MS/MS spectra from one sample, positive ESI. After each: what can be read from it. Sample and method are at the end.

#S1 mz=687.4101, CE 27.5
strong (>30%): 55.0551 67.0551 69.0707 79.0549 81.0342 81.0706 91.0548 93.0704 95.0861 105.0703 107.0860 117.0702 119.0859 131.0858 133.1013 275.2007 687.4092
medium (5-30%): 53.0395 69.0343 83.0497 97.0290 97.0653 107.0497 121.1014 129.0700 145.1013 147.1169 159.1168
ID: Low-mass fragments fit 159.1168 C12H15+, 147.1169 C11H15+, 145.1013 C11H13+, 133.1013 C10H13+, 131.0858 C10H11+, 129.0700 C10H9+, 121.1014 C9H13+, 119.0859 C9H11+, 117.0702 C9H9+, 107.0860 C8H11+, 107.0497 C7H7O+, 105.0703 C8H9+, 97.0653 C6H9O+, 97.0290 C5H5O2+, 95.0861 C7H11+, 93.0704 C7H9+, 91.0548 C7H7+, 83.0497 C5H7O+.

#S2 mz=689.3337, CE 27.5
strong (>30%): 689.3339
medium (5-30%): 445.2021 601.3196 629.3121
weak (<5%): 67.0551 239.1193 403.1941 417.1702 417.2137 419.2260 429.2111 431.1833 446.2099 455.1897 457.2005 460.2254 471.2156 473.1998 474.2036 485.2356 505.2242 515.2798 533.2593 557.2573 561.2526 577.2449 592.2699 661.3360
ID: Neutral losses: C2H4O2 to 629.3121.

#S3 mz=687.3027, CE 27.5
strong (>30%): 627.2828 [C35H39N4O7+ loss of C2H4O2] 655.2766 [C36H39N4O8+ loss of CH4O]
medium (5-30%): 55.0552 [C4H7+] 67.0551 [C5H7+] 69.0708 [C5H9+] 79.0550 [C6H7+] 81.0342 [C5H5O+] 81.0706 [C6H9+] 91.0549 [C7H7+] 93.0704 [C7H9+] 95.0861 [C7H11+] 105.0704 [C8H9+] 107.0862 [C8H11+] 119.0858 [C9H11+] 131.0858 [C10H11+] 133.1012 [C10H13+] 145.1014 [C11H13+] 147.1170 [C11H15+] 209.1075 [C14H13N2+] 223.1221 237.1391 [C16H17N2+] 238.1465 265.1340 [C17H17N2O+] 275.2005 [C18H27O2+] 325.1555 [C19H21N2O3+] 525.2511 [C31H33N4O4+ loss of C6H10O5] 609.2734 637.2639
ID: Ion C37H43N4O9+, likely [M+H]+ of C37H42N4O9; structure open.

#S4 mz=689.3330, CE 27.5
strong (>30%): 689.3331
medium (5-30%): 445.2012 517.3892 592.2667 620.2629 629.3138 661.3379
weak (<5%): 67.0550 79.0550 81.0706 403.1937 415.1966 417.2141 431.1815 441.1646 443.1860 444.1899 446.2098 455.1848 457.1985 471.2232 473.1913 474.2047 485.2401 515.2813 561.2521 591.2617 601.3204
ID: Neutral losses: CO to 661.3379, C2H4O2 to 629.3138.

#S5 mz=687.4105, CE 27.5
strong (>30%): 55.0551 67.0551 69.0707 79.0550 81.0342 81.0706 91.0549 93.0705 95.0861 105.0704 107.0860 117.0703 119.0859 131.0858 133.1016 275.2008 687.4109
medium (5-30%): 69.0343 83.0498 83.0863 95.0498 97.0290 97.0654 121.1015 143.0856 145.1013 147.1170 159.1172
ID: Low-mass fragments fit 159.1172 C12H15+, 147.1170 C11H15+, 145.1013 C11H13+, 143.0856 C11H11+, 133.1016 C10H13+, 131.0858 C10H11+, 121.1015 C9H13+, 119.0859 C9H11+, 117.0703 C9H9+, 107.0860 C8H11+, 105.0704 C8H9+, 97.0654 C6H9O+, 97.0290 C5H5O2+, 95.0861 C7H11+, 95.0498 C6H7O+, 93.0705 C7H9+, 91.0549 C7H7+.

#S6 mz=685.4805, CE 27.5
strong (>30%): 57.0708 [C4H9+] 67.0551 [C5H7+] 81.0706 [C6H9+] 93.0704 [C7H9+] 95.0861 [C7H11+] 573.4871 [C37H65O4+ loss of CH5O4P]
medium (5-30%): 55.0552 [C4H7+] 69.0707 [C5H9+] 71.0863 [C5H11+] 79.0550 [C6H7+] 83.0862 [C6H11+] 85.1019 [C6H13+] 91.0546 [C7H7+] 105.0704 [C8H9+] 107.0860 [C8H11+] 109.1016 [C8H13+] 113.0000 [CH6O4P+] 119.0860 [C9H11+] 121.1013 [C9H13+] 131.0858 [C10H11+] 133.1007 [C10H13+] 135.1171 [C10H15+] 147.1172 [C11H15+] 149.1324 [C11H17+] 169.0262 [C4H10O5P+] 261.2214 [C18H29O+] 313.2750 [C19H37O3+] 317.2477 [C21H33O2+]
ID: Tentatively CCC=CCC=CCC=CCCCCCCCC(=O)OC(COC(=O)CCCCCCCCCCCCCCC)COP(=O)(O)OC or a related isomer (C38H69O8P, [M+H]+). Likely class: Glycerophospholipids.
Ranked candidates for C38H69O8P [M+H]+: 54% CCC=CCC=CCC=CCCCCCCCC(=O)OC(COC(=O)CCCCCCCCCCCCCCC)COP(=O)(O)OC | 5% CCC=CCC=CCC=CCCCCCCCC(=O)OCC(COP(=O)(O)OC)OC(=O)CCCCCCCCCCCCCCC (in silico) | 41% none of these

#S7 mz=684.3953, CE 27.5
strong (>30%): 79.0550 [C6H7+] 91.0549 [C7H7+] 93.0705 [C7H9+] 281.1749 [C16H25O4+] 487.3058 [C29H43O6+ loss of C6H15NO6]
medium (5-30%): 55.0551 [C4H7+] 67.0551 [C5H7+] 69.0707 [C5H9+] 81.0706 [C6H9+] 83.0499 [C5H7O+] 95.0497 [C6H7O+] 95.0861 [C7H11+] 105.0703 [C8H9+] 107.0860 [C8H11+] 117.0702 [C9H9+] 119.0859 [C9H11+] 129.0701 [C10H9+] 133.1012 [C10H13+] 143.0859 [C11H11+] 145.1011 [C11H13+] 147.1169 [C11H15+] 161.1326 [C12H17+] 171.1168 [C13H15+] 189.1280 [C13H17O+] 207.1382 [C13H19O2+]
weak (<5%): 53.0395 [C4H5+] 83.0861 [C6H11+] 123.0808 [C8H11O+]
ID: Ion C35H58NO12+, likely [M+NH4]+ of C35H54O12; structure open.

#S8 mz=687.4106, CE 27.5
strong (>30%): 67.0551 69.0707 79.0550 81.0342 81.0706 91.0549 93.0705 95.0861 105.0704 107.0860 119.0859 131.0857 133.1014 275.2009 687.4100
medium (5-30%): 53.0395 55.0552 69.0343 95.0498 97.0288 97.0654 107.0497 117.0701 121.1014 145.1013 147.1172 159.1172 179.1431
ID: Low-mass fragments fit 159.1172 C12H15+, 147.1172 C11H15+, 145.1013 C11H13+, 133.1014 C10H13+, 131.0857 C10H11+, 121.1014 C9H13+, 119.0859 C9H11+, 117.0701 C9H9+, 107.0860 C8H11+, 107.0497 C7H7O+, 105.0704 C8H9+, 97.0654 C6H9O+, 97.0288 C5H5O2+, 95.0861 C7H11+, 93.0705 C7H9+, 91.0549 C7H7+.

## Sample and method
Organism listed for the study: Saraca dives
Acquired on: Q Exactive
Title: Reference metabolome of Saraca dives, several tissues, redundant spectra removed
